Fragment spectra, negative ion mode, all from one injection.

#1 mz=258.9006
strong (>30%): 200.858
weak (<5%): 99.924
Reads as inorganic or metal-containing ion. This scan alone may not settle the call. RT 2340 s. CE 21.5.

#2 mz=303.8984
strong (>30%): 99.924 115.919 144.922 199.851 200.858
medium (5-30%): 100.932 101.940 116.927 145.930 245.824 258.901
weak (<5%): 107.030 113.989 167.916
Reads as inorganic or metal-containing ion. RT 2341 s. CE 21.5.

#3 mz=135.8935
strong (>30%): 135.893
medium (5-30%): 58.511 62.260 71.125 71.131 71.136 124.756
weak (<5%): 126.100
Reads as inorganic or metal-containing ion. This scan alone may not settle the call. RT 2342 s. CE 21.5.

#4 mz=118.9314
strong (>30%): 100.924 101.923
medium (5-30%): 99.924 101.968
Reads as inorganic or metal-containing ion. The spectrum may be mixed. RT 2342 s. CE 21.5.

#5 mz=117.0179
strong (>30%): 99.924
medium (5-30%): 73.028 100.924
Reads as inorganic or metal-containing ion. The spectrum may be mixed. RT 2344 s. CE 21.5.

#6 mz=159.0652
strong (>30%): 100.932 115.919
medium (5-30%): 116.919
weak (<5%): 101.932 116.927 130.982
Reads as inorganic or metal-containing ion. The spectrum may be mixed. RT 2344 s. CE 21.5.

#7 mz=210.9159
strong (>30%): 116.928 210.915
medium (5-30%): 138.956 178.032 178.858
Reads as inorganic or metal-containing ion. RT 2345 s. CE 21.5.

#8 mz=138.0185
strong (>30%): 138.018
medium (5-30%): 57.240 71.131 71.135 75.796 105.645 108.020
Reads as inorganic or metal-containing ion. This scan alone may not settle the call. RT 2345 s. CE 21.5.

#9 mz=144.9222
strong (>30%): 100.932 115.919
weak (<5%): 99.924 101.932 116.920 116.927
Reads as inorganic or metal-containing ion. RT 2345 s. CE 21.5.

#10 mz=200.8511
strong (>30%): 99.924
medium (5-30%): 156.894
Reads as inorganic or metal-containing ion. This scan alone may not settle the call. The spectrum may be mixed. RT 2345 s. CE 21.5.

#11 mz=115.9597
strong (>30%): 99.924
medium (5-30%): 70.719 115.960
Reads as inorganic or metal-containing ion. This scan alone may not settle the call. The spectrum may be mixed. RT 2347 s. CE 21.5.

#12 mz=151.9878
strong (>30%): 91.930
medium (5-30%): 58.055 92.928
Reads as inorganic or metal-containing ion. This scan alone may not settle the call. RT 2347 s. CE 21.5.

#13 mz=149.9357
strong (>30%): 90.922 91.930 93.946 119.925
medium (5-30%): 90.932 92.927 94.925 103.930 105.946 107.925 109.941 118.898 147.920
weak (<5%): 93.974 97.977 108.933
Reads as inorganic or metal-containing ion. RT 2348 s. CE 21.5.

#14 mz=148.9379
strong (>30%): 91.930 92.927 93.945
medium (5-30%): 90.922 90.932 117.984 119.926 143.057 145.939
Reads as inorganic or metal-containing ion. The spectrum may be mixed. RT 2348 s. CE 21.5.

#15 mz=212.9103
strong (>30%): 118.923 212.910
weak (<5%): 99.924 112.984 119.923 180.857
Reads as inorganic or metal-containing ion. RT 2349 s. CE 21.5.

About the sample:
Species: Solanum lycopersicum
Mass spectrometer: Thermo Q Exactive Plus Orbitrap
Study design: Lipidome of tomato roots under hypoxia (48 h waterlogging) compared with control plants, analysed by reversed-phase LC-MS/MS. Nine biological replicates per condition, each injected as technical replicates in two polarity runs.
Run details: treatment: hypoxia (48 h waterlogging); extract: isopropanol/chloroform/methanol lipid extraction; strain: Moneymaker; material: roots; method: C30 reversed phase, negative mode
Study: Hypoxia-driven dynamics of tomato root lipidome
